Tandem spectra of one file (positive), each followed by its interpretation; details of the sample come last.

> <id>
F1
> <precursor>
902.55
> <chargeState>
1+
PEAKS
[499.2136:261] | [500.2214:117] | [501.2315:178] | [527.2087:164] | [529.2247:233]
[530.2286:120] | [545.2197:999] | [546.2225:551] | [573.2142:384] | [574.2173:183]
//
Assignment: Likely formula C55H72N4O7 ([M+H]+, ion C55H73N4O7+). What was isolated is the M+1 isotope of that ion. tR 510 s.

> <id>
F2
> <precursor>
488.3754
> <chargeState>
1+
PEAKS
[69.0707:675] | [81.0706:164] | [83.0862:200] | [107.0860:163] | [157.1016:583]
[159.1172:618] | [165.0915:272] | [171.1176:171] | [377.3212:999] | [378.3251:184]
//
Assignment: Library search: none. No formula scored well. Small ions: 171.1176 C13H15+, 159.1172 C12H15+, 157.1016 C12H13+, 107.0860 C8H11+, 83.0862 C6H11+, 81.0706 C6H9+, 69.0707 C5H9+. tR 522 s.

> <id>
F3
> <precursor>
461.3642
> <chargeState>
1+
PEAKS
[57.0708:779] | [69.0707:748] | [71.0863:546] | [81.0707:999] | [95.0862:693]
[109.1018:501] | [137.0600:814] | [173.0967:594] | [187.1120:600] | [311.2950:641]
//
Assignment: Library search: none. No formula scored well. Small ions: 109.1018 C8H13+, 95.0862 C7H11+, 81.0707 C6H9+, 71.0863 C5H11+, 69.0707 C5H9+, 57.0708 C4H9+. tR 516 s.

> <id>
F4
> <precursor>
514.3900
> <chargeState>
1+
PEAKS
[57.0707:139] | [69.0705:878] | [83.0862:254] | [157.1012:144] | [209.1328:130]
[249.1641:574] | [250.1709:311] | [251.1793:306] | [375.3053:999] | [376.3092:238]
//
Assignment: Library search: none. No formula scored well. Small ions: 157.1012 C12H13+, 83.0862 C6H11+, 69.0705 C5H9+, 57.0707 C4H9+. tR 512 s.

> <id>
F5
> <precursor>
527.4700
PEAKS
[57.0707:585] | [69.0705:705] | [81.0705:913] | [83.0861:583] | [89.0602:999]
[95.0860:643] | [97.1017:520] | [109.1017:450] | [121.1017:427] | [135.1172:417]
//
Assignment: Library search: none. No formula scored well. Small ions: 109.1017 C8H13+, 97.1017 C7H13+, 95.0860 C7H11+, 89.0602 C4H9O2+, 83.0861 C6H11+, 81.0705 C6H9+, 69.0705 C5H9+, 57.0707 C4H9+. tR 517 s.

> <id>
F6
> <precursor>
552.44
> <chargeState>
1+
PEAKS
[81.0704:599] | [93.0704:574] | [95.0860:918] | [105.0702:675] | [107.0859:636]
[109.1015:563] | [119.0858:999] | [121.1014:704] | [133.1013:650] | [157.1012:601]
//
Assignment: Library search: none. No formula scored well. Small ions: 157.1012 C12H13+, 119.0858 C9H11+, 109.1015 C8H13+, 107.0859 C8H11+, 105.0702 C8H9+, 95.0860 C7H11+, 93.0704 C7H9+, 81.0704 C6H9+. tR 512 s.

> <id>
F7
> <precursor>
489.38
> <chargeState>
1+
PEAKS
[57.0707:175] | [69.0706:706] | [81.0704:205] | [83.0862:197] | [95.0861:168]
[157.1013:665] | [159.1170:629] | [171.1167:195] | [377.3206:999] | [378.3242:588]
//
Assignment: Best ion formula, uncertain: C30H50NO4+. What was isolated is the M+1 isotope of that ion. tR 522 s.

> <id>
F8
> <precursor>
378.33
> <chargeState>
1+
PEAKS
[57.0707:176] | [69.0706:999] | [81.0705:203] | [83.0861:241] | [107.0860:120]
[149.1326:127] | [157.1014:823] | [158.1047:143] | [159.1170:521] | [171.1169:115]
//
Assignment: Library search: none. No formula scored well. Small ions: 171.1169 C13H15+, 159.1170 C12H15+, 157.1014 C12H13+, 149.1326 C11H17+, 107.0860 C8H11+, 83.0861 C6H11+, 81.0705 C6H9+, 69.0706 C5H9+, 57.0707 C4H9+. tR 522 s.

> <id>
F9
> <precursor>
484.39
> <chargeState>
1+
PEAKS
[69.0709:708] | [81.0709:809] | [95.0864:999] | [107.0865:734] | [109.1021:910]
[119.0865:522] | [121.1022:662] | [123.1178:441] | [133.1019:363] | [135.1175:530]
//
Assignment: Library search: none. No formula scored well. Small ions: 119.0865 C9H11+, 109.1021 C8H13+, 107.0865 C8H11+, 95.0864 C7H11+, 81.0709 C6H9+, 69.0709 C5H9+. tR 507 s.

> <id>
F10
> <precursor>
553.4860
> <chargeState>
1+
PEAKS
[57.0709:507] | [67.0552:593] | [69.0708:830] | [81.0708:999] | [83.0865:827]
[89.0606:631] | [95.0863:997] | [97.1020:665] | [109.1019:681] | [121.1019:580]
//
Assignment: Likely formula C30H62O7 ([M+NH4]+, ion C30H66NO7+). What was isolated is the M+1 isotope of that ion. tR 521 s.

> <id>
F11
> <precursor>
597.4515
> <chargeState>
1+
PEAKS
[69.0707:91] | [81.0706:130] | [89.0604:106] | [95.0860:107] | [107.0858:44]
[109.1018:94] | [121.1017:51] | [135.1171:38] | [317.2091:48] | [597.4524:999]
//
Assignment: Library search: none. No formula scored well. Small ions: 109.1018 C8H13+, 107.0858 C8H11+, 95.0860 C7H11+, 89.0604 C4H9O2+, 81.0706 C6H9+, 69.0707 C5H9+. tR 518 s.

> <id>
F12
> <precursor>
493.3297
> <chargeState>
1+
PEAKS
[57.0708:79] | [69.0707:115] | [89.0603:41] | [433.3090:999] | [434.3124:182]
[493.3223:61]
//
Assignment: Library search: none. No formula scored well. Small ions: 69.0707 C5H9+, 57.0708 C4H9+. tR 522 s.

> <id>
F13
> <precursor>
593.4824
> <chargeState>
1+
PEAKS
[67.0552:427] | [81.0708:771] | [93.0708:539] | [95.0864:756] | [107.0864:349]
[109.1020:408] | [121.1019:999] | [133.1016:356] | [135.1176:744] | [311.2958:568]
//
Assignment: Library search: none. No formula scored well. Small ions: 109.1020 C8H13+, 107.0864 C8H11+, 95.0864 C7H11+, 93.0708 C7H9+, 81.0708 C6H9+, 67.0552 C5H7+. tR 511 s.

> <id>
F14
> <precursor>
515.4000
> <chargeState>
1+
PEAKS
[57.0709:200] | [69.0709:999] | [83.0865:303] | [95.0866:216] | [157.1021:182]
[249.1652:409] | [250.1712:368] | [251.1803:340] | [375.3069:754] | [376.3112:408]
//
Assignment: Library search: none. No formula scored well. Small ions: 157.1021 C12H13+, 83.0865 C6H11+. tR 513 s.

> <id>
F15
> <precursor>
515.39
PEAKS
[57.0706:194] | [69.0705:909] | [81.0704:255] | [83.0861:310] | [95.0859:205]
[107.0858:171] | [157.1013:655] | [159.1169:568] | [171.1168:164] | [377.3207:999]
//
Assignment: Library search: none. No formula scored well. Small ions: 171.1168 C13H15+, 159.1169 C12H15+, 157.1013 C12H13+, 107.0858 C8H11+, 95.0859 C7H11+, 83.0861 C6H11+, 81.0704 C6H9+, 69.0705 C5H9+, 57.0706 C4H9+. tR 522 s.

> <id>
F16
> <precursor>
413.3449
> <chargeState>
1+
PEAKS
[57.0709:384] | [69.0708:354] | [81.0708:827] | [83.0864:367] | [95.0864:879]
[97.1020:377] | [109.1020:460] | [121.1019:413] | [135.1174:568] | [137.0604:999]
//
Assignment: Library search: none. No formula scored well. Small ions: 109.1020 C8H13+, 97.1020 C7H13+, 95.0864 C7H11+, 83.0864 C6H11+, 81.0708 C6H9+, 69.0708 C5H9+, 57.0709 C4H9+. tR 509 s.

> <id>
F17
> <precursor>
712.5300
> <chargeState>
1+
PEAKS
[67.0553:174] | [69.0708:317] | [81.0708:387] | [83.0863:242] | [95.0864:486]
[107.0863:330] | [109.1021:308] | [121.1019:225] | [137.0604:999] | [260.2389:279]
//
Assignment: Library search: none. No formula scored well. Small ions: 109.1021 C8H13+, 107.0863 C8H11+, 95.0864 C7H11+, 83.0863 C6H11+, 81.0708 C6H9+, 69.0708 C5H9+. tR 515 s.

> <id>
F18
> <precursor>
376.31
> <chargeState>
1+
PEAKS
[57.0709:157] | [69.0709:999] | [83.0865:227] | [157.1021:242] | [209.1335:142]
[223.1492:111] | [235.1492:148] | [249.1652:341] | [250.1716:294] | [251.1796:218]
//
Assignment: Best ion formula, uncertain: C28H39+. What was isolated is the M+1 isotope of that ion. tR 513 s.

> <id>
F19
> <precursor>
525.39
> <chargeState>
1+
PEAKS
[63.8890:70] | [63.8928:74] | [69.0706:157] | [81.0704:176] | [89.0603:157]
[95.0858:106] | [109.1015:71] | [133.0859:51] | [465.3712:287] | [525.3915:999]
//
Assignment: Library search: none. No formula scored well. Small ions: 109.1015 C8H13+, 95.0858 C7H11+, 89.0603 C4H9O2+, 81.0704 C6H9+, 69.0706 C5H9+. tR 517 s.

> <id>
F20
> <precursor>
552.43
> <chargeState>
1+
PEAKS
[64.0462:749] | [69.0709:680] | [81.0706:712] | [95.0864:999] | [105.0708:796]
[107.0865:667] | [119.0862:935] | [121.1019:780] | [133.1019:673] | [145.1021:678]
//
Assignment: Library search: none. No formula scored well. Small ions: 145.1021 C11H13+, 119.0862 C9H11+, 107.0865 C8H11+, 105.0708 C8H9+, 95.0864 C7H11+, 81.0706 C6H9+, 69.0709 C5H9+. tR 516 s.

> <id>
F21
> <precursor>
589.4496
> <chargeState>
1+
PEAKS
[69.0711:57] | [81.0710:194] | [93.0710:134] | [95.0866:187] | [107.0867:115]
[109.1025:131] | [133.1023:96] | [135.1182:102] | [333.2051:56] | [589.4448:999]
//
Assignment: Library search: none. No formula scored well. Small ions: 95.0866 C7H11+. tR 506 s.

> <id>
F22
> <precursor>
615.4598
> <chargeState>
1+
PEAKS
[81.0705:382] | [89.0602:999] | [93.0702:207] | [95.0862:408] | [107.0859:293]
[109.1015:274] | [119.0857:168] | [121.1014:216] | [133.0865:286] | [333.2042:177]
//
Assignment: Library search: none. No formula scored well. Small ions: 119.0857 C9H11+, 109.1015 C8H13+, 107.0859 C8H11+, 95.0862 C7H11+, 93.0702 C7H9+, 89.0602 C4H9O2+, 81.0705 C6H9+. tR 511 s.

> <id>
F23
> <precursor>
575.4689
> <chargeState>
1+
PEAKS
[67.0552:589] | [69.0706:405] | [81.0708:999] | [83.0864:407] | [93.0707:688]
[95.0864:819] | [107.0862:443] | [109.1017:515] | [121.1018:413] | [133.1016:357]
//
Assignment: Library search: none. No formula scored well. Small ions: 109.1017 C8H13+, 107.0862 C8H11+, 95.0864 C7H11+, 93.0707 C7H9+, 83.0864 C6H11+, 81.0708 C6H9+, 69.0706 C5H9+, 67.0552 C5H7+. tR 521 s.

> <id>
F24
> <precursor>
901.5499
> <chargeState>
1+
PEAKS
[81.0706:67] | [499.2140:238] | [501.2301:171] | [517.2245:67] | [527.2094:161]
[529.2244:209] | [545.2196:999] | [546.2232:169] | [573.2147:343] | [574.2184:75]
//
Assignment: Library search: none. No formula scored well. Small ions: 81.0706 C6H9+. tR 517 s.

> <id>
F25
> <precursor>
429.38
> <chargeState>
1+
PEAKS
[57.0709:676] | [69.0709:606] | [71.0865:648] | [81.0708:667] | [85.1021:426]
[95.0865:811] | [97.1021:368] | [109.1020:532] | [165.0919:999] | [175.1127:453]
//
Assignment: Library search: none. No formula scored well. Small ions: 165.0919 C10H13O2+, 109.1020 C8H13+, 97.1021 C7H13+, 95.0865 C7H11+, 85.1021 C6H13+, 81.0708 C6H9+, 71.0865 C5H11+, 69.0709 C5H9+. tR 520 s.

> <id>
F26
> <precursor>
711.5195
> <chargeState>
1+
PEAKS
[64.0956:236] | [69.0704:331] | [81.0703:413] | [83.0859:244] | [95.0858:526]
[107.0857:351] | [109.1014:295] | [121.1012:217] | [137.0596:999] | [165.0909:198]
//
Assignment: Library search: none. No formula scored well. Small ions: 109.1014 C8H13+, 107.0857 C8H11+, 95.0858 C7H11+, 83.0859 C6H11+, 81.0703 C6H9+, 69.0704 C5H9+. tR 514 s.

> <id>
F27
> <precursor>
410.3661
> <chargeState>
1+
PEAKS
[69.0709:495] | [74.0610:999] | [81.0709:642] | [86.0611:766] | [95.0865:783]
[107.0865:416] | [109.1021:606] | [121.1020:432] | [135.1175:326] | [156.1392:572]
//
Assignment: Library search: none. No formula scored well. Small ions: 156.1392 C9H18NO+, 109.1021 C8H13+, 107.0865 C8H11+, 95.0865 C7H11+, 86.0611 C4H8NO+, 81.0709 C6H9+, 74.0610 C3H8NO+. tR 508 s.

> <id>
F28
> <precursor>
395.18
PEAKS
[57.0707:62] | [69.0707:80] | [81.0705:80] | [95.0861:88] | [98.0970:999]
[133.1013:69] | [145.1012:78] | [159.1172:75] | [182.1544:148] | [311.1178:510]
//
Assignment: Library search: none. No formula scored well. Small ions: 159.1172 C12H15+, 145.1012 C11H13+, 98.0970 C6H12N+, 95.0861 C7H11+, 81.0705 C6H9+, 69.0707 C5H9+, 57.0707 C4H9+. tR 517 s.

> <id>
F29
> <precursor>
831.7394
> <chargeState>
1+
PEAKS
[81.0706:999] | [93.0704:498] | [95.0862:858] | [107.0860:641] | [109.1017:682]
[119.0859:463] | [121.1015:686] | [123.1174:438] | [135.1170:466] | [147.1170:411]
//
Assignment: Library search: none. No formula scored well. Small ions: 119.0859 C9H11+, 109.1017 C8H13+, 107.0860 C8H11+, 95.0862 C7H11+, 93.0704 C7H9+, 81.0706 C6H9+. tR 519 s.

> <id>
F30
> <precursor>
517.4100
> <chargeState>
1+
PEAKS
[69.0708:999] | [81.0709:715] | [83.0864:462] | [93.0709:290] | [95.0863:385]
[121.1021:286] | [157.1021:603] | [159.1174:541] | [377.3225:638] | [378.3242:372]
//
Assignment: Best ion formula, uncertain: C32H54NO4+. What was isolated is the M+1 isotope of that ion. tR 521 s.

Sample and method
Organism: Euphorbiaceae
MS platform: Q-Exactive Plus
Preparation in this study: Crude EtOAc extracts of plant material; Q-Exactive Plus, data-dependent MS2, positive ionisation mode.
Extract: ethyl acetate
Setting: New Caledonia
Material: plant crude extract
Method: Q-Exactive Plus, ddMS2, positive mode
Title: New Caledonian Euphorbiaceae part1
Keywords: euphorbiaceae, new-caledonia
Repository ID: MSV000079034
